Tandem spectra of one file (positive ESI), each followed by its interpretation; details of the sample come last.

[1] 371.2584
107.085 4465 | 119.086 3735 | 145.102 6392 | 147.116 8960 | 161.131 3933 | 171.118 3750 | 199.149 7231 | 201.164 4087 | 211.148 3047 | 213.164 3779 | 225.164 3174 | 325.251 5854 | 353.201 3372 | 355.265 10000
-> Ion formula C24H35O3+; adduct and structure open. This scan alone may not settle the call. RT 347 s.
Peak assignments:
- 325.251 = C23H33O+ loss of CH2O2
- 225.164 = C17H21+
- 213.164 = C16H21+
- 211.148 = C16H19+
- 201.164 = C15H21+
- 199.149 = C15H19+
- 147.116 = C11H15+
- 145.102 = C11H13+
- 119.086 = C9H11+
- 107.085 = C8H11+

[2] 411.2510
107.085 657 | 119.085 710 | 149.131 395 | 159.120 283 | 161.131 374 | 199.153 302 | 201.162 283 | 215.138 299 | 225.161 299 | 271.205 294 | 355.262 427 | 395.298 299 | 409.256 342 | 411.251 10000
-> Best ion formula, uncertain: C24H36NaO4+. RT 349 s.

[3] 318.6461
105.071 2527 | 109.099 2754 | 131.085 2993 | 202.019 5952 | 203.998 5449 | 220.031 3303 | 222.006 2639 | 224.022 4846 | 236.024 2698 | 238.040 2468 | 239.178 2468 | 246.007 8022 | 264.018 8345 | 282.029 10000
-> Small ions: 105.071 C8H9+. RT 352 s.

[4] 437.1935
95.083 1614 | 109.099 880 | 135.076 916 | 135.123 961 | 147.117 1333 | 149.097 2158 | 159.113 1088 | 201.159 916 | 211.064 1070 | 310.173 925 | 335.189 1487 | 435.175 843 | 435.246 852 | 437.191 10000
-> Best ion formula, uncertain: C24H30NaO6+. This scan alone may not settle the call. RT 353 s.

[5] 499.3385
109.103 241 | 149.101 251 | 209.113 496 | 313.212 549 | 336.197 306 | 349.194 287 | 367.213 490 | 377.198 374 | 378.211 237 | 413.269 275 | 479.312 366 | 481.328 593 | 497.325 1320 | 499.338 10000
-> Best ion formula, uncertain: C29H48NaO5+. This scan alone may not settle the call. RT 355 s.

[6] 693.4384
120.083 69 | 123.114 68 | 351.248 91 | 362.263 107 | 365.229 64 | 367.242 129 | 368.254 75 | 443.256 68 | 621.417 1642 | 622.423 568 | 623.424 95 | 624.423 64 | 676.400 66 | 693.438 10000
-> Best ion formula, uncertain: C33H66NaO13+. RT 356 s.
Peak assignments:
- 693.438 = precursor
- 367.242 = C28H31+
- 351.248 = C19H36NaO4+
Chance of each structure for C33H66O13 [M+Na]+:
- CC(O)COC(C)COC(C)COC(C)COC(C)COC(C)COC(C)COC(C)COC(C)COC(C)COCCC(=O)O: 49%
- other: 51%

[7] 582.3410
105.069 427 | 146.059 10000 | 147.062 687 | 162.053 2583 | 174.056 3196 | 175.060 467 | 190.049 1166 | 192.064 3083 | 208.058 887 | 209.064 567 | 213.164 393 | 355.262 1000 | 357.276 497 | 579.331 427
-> Best ion formula, uncertain: C34H48NO7+. This scan alone may not settle the call. RT 357 s.
Peak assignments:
- 357.276 = C24H37O2+
- 355.262 = C24H35O2+
- 209.064 = C7H13O7+
- 192.064 = C10H10NO3+
- 190.049 = C10H8NO3+
- 174.056 = C10H8NO2+
- 146.059 = C9H8NO+
- 105.069 = C8H9+

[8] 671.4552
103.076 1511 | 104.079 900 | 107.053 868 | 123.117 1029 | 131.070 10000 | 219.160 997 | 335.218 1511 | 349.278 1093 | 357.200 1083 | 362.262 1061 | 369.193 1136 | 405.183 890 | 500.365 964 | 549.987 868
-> Best ion formula, uncertain: C33H67O13+. This scan alone may not settle the call. RT 358 s.
Peak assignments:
- 362.262 = C26H34O+•
- 219.160 = C11H23O4+
- 131.070 = C6H11O3+
- 123.117 = C9H15+
- 103.076 = C5H11O2+
Chance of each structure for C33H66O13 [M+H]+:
- CC(O)COC(C)COC(C)COC(C)COC(C)COC(C)COC(C)COC(C)COC(C)COC(C)COCCC(=O)O: 11%
- other: 89%

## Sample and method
Organism: Mus musculus
Instrument: maXis
Study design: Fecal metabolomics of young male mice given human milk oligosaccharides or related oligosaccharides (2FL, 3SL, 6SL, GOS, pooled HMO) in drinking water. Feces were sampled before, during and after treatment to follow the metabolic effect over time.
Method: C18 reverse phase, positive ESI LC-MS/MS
Treatment: 6SL in drinking water
Time: day after treatment: d16
Material: feces
Treatment stage: Post-treatment
